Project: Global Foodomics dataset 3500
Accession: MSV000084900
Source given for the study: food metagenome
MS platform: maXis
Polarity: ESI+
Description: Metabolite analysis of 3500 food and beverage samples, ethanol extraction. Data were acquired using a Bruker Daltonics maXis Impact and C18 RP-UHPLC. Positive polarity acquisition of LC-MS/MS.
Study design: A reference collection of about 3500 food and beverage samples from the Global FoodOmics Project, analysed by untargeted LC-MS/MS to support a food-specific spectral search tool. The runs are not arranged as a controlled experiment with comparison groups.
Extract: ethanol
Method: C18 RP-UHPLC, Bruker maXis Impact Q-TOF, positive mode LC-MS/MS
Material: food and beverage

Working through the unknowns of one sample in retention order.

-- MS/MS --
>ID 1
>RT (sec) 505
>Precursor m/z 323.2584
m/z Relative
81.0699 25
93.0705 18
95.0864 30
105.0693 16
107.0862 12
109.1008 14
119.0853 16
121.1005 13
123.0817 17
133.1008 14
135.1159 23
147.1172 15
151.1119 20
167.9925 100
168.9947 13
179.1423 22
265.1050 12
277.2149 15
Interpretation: Composition C20H35O3+; not identified further.
Peaks:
277.2149 C18H29O2+ loss of C2H6O
179.1423 C12H19O+
151.1119 C10H15O+
147.1172 C11H15+
135.1159 C10H15+
133.1008 C10H13+
121.1005 C9H13+
119.0853 C9H11+
109.1008 C8H13+
107.0862 C8H11+
105.0693 C8H9+
93.0705 C7H9+
81.0699 C6H9+

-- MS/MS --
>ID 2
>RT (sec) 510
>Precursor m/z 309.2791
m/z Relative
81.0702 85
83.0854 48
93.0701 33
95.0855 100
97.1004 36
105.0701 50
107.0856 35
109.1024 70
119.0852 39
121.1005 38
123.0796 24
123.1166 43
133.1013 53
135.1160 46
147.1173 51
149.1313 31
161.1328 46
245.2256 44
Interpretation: Ion C20H37O2+, likely [M+H]+ of C20H36O2; structure open. Likely class: Fatty Acyls.
Peaks:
245.2256 C18H29+ loss of C2H8O2
161.1328 C12H17+
149.1313 C11H17+
147.1173 C11H15+
135.1160 C10H15+
133.1013 C10H13+
123.1166 C9H15+
123.0796 C8H11O+
121.1005 C9H13+
119.0852 C9H11+
107.0856 C8H11+
105.0701 C8H9+
97.1004 C7H13+
95.0855 C7H11+
93.0701 C7H9+
83.0854 C6H11+
81.0702 C6H9+

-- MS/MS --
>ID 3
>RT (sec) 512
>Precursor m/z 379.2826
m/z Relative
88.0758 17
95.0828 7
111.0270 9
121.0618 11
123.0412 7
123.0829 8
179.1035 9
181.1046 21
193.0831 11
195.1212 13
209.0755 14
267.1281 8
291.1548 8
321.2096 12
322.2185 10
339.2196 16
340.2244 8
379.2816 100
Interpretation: Composition C21H40NaO4+; not identified further. Another ion of the same compound would help confirm this.

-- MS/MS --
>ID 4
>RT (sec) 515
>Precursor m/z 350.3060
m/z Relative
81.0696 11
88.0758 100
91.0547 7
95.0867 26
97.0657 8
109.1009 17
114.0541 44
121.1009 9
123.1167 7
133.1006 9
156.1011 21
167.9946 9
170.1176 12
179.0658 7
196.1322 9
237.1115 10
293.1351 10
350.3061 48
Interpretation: [M+H]+ of C22H39NO2; a weak lead is 1-morpholin-4-yloctadeca-9,12-dien-1-one, CCCCCC=CCC=CCCCCCCCC(=O)N1CCOCC1 or something close to it.
Ranked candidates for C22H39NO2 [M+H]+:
1-morpholin-4-yloctadeca-9,12-dien-1-one, CCCCCC=CCC=CCCCCCCCC(=O)N1CCOCC1 (69%)
not listed (31%)
Peaks:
350.3061 precursor
196.1322 C11H18NO2+
170.1176 C9H16NO2+
156.1011 C8H14NO2+
133.1006 C10H13+
123.1167 C9H15+
121.1009 C9H13+
114.0541 C5H8NO2+
109.1009 C8H13+
91.0547 C7H7+
88.0758 C4H10NO+
81.0696 C6H9+

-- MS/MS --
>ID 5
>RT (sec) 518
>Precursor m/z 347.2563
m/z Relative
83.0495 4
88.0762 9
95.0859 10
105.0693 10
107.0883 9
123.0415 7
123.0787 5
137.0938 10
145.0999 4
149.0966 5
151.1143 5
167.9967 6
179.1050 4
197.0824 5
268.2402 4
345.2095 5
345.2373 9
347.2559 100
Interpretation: Ion formula probably C20H36NaO3+. Another ion of the same compound would help confirm this.

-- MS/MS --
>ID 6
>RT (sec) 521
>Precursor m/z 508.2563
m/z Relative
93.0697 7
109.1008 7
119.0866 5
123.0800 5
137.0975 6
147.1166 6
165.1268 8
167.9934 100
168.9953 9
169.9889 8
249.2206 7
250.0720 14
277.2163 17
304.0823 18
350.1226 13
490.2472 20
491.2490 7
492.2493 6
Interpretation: Ion formula probably C27H42NO4S2+.
Peaks:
350.1226 C18H24NO2S2+
304.0823 C16H18NOS2+
277.2163 C18H29O2+
250.0720 C13H16NS2+
249.2206 C17H29O+
167.9934 C7H6NS2+
165.1268 C11H17O+
147.1166 C11H15+
123.0800 C8H11O+
109.1008 C8H13+
93.0697 C7H9+

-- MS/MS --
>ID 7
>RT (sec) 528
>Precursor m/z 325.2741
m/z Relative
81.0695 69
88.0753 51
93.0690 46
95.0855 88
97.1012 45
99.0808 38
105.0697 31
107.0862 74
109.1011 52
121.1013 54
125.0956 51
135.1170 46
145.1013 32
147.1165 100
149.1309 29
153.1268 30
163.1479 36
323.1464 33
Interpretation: Ion C20H37O3+, likely [M+H]+ of C20H36O3; structure open. Likely class: Fatty Acyls.
Peaks:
163.1479 C12H19+
153.1268 C10H17O+
147.1165 C11H15+
145.1013 C11H13+
135.1170 C10H15+
125.0956 C8H13O+
121.1013 C9H13+
109.1011 C8H13+
107.0862 C8H11+
105.0697 C8H9+
99.0808 C6H11O+
97.1012 C7H13+
95.0855 C7H11+
93.0690 C7H9+
81.0695 C6H9+

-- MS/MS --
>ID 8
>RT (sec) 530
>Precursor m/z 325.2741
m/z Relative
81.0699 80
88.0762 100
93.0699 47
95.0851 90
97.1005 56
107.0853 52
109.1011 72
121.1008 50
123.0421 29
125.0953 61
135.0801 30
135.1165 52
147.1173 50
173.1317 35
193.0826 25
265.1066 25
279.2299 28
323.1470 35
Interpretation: Ion C20H37O3+, likely [M+H]+ of C20H36O3; structure open.
Peaks:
173.1317 C13H17+
147.1173 C11H15+
135.1165 C10H15+
135.0801 C9H11O+
125.0953 C8H13O+
121.1008 C9H13+
109.1011 C8H13+
107.0853 C8H11+
97.1005 C7H13+
95.0851 C7H11+
93.0699 C7H9+
81.0699 C6H9+

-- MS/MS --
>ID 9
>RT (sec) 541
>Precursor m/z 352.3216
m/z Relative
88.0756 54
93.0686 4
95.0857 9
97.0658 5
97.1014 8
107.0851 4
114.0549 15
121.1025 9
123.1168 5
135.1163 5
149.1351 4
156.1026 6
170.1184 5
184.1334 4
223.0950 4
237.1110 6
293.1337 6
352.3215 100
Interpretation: [M+H]+ of C22H41NO2; a weak lead is 1-morpholin-4-yloctadec-9-en-1-one, CCCCCCCCC=CCCCCCCCC(=O)N1CCOCC1 or something close to it.
Ranked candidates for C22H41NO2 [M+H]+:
1-morpholin-4-yloctadec-9-en-1-one, CCCCCCCCC=CCCCCCCCC(=O)N1CCOCC1 (69%)
not listed (31%)
Peaks:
352.3215 precursor
184.1334 C10H18NO2+
156.1026 C8H14NO2+
135.1163 C10H15+
123.1168 C9H15+
114.0549 C5H8NO2+
107.0851 C8H11+
97.1014 C7H13+
95.0857 C7H11+
88.0756 C4H10NO+

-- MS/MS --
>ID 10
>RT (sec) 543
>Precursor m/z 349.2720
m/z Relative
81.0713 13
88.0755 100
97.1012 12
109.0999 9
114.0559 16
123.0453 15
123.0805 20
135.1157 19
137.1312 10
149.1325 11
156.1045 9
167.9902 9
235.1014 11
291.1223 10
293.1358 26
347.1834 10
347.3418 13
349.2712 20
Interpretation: Ion formula probably C20H38NaO3+. Another ion of the same compound would help confirm this. Much of the strong signal is not assigned to this ion.

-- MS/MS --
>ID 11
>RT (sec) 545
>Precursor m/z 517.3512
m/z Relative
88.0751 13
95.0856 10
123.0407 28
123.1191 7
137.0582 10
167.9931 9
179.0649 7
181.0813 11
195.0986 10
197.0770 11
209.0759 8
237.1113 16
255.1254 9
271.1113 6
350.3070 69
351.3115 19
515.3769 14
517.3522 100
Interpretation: Small ions: 95.0856 C7H11+, 88.0751 C4H10NO+.

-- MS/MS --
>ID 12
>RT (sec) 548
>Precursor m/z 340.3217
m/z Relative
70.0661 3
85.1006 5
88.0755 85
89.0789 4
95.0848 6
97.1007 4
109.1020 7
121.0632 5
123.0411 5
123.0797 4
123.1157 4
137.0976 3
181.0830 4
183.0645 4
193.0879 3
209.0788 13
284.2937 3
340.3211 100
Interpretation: Composition C21H42NO2+; not identified further. This scan alone may not settle the call.
Peaks:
340.3211 precursor
123.1157 C9H15+
123.0797 C8H11O+
109.1020 C8H13+
97.1007 C7H13+
95.0848 C7H11+
88.0755 C4H10NO+
85.1006 C6H13+

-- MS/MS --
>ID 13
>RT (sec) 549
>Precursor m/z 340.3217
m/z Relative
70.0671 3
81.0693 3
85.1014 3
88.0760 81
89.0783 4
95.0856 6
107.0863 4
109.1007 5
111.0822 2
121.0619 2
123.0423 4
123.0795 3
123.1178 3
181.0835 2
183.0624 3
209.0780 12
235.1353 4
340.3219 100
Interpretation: Composition C21H42NO2+; not identified further. This scan alone may not settle the call.
Peaks:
340.3219 precursor
109.1007 C8H13+
107.0863 C8H11+
95.0856 C7H11+
88.0760 C4H10NO+

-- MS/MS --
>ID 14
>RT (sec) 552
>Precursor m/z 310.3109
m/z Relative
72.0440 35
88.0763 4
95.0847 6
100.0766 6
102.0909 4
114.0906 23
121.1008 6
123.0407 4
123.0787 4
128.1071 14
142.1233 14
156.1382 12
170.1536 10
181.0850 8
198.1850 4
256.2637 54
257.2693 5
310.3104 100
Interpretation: Ion C20H40NO+, likely [M+H]+ of C20H39NO; structure open.
Ranked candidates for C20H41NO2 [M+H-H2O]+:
(2-amino-2-methylpropyl) hexadecanoate, CCCCCCCCCCCCCCCC(=O)OCC(C)(C)N (9%)
not listed (91%)
Peaks:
310.3104 precursor
256.2637 C16H34NO+ loss of C4H6
198.1850 C12H24NO+
170.1536 C10H20NO+
156.1382 C9H18NO+
142.1233 C8H16NO+
128.1071 C7H14NO+
121.1008 C9H13+
114.0906 C6H12NO+
102.0909 C5H12NO+
95.0847 C7H11+
88.0763 C4H10NO+
72.0440 C3H6NO+

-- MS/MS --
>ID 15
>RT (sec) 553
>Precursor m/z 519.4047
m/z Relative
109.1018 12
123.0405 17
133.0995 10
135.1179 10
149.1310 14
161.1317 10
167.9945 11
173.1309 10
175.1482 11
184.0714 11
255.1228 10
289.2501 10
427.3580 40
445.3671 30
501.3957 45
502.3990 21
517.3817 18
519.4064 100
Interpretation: Composition C32H55O5+; not identified further.

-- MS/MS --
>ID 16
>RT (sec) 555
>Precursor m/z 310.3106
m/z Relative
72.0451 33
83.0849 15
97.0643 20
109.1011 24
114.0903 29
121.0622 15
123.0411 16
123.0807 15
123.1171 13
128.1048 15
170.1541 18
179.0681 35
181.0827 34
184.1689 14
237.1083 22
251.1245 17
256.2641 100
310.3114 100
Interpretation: Ion formula probably C20H40NO+.

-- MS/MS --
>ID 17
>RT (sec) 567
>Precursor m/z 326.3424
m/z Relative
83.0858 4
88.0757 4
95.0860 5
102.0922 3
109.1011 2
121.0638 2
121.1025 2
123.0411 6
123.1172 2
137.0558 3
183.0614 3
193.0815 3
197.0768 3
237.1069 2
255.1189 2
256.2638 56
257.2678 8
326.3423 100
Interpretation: Ion C21H44NO+, likely [M+H]+ of C21H43NO; structure open. Likely class: Fatty Acyls.
Ranked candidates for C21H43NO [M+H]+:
amylamine-C16:0, CCCCCCCCCCCCCCCC(=O)NCCCCC (9%)
CCCCCCCCCCCCCCCC(=O)NCC(C)CC (in silico) (4%)
not listed (87%)
Peaks:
326.3423 precursor
256.2638 C16H34NO+ loss of C5H10
109.1011 C8H13+
95.0860 C7H11+
88.0757 C4H10NO+
83.0858 C6H11+

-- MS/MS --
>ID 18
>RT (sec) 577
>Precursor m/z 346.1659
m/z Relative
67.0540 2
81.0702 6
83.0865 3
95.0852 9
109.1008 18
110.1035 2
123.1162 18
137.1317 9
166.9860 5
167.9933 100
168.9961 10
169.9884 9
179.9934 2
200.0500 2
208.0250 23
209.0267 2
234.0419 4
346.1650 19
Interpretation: Ion formula probably C19H24NO5+. This spectrum alone may not be enough to confirm it.
Peaks:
346.1650 precursor
137.1317 C10H17+
123.1162 C9H15+
109.1008 C8H13+
95.0852 C7H11+
81.0702 C6H9+

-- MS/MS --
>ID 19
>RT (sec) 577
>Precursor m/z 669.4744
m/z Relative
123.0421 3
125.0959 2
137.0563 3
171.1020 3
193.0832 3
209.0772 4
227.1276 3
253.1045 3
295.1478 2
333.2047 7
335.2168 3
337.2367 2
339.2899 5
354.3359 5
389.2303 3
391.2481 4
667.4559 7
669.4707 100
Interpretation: Small ions: 125.0959 C8H13O+.

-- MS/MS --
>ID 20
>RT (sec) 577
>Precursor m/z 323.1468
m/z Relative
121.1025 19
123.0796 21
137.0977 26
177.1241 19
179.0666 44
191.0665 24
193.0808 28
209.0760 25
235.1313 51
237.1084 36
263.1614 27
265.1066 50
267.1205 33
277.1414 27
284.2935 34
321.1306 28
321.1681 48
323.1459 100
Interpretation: Ion formula probably C15H24NaO6+.

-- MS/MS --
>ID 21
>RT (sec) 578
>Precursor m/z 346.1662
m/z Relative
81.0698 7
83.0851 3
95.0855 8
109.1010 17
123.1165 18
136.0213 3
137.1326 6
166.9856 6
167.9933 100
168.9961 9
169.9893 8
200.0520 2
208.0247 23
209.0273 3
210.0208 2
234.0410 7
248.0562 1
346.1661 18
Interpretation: Ion formula probably C19H24NO5+. This spectrum alone may not be enough to confirm it.
Peaks:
346.1661 precursor
137.1326 C10H17+
123.1165 C9H15+
109.1010 C8H13+
95.0855 C7H11+
81.0698 C6H9+

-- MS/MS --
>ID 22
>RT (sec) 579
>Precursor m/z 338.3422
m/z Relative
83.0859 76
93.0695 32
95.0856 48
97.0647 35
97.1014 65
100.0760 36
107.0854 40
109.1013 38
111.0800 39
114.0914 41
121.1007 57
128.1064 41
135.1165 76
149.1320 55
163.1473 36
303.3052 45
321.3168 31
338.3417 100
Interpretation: Ion C22H44NO+, likely [M+H]+ of C22H43NO; structure open. Likely class: Fatty Acyls.
Peaks:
338.3417 precursor
303.3052 C22H39+ loss of H2O + NH3
163.1473 C12H19+
149.1320 C11H17+
135.1165 C10H15+
128.1064 C7H14NO+
121.1007 C9H13+
114.0914 C6H12NO+
111.0800 C7H11O+
109.1013 C8H13+
107.0854 C8H11+
100.0760 C5H10NO+
97.1014 C7H13+
97.0647 C6H9O+
95.0856 C7H11+
93.0695 C7H9+
83.0859 C6H11+

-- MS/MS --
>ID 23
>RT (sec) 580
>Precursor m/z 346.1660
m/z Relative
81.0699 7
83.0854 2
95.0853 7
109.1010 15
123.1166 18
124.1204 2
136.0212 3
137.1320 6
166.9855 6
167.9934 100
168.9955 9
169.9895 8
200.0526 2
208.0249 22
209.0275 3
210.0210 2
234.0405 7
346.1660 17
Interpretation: Ion formula probably C19H24NO5+. This spectrum alone may not be enough to confirm it.
Peaks:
346.1660 precursor
137.1320 C10H17+
123.1166 C9H15+
109.1010 C8H13+
95.0853 C7H11+
81.0699 C6H9+

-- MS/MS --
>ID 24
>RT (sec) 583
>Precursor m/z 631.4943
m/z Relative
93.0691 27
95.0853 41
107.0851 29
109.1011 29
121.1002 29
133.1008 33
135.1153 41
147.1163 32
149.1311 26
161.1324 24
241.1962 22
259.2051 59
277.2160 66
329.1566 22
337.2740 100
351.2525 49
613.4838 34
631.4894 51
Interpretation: Ion formula probably C39H67O6+.
Peaks:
631.4894 precursor
613.4838 C39H65O5+ loss of H2O
351.2525 C21H35O4+
337.2740 C21H37O3+
277.2160 C18H29O2+
259.2051 C18H27O+
161.1324 C12H17+
147.1163 C11H15+
133.1008 C10H13+
121.1002 C9H13+
109.1011 C8H13+
107.0851 C8H11+
95.0853 C7H11+
93.0691 C7H9+

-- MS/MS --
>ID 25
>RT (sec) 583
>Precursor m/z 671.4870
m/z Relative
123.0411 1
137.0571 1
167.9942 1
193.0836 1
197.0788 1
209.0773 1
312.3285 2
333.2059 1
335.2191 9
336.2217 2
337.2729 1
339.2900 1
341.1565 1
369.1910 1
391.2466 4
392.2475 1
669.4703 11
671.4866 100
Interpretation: Ion formula probably C39H68NaO7+.
Peaks:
671.4866 precursor
391.2466 C23H35O5+
369.1910 C19H29O7+
341.1565 C15H26NaO7+
339.2900 C21H39O3+
337.2729 C21H37O3+
335.2191 C18H32NaO4+
333.2059 C20H29O4+
209.0773 C9H14NaO4+
197.0788 C8H14NaO4+
193.0836 C9H14NaO3+
137.0571 C6H10NaO2+
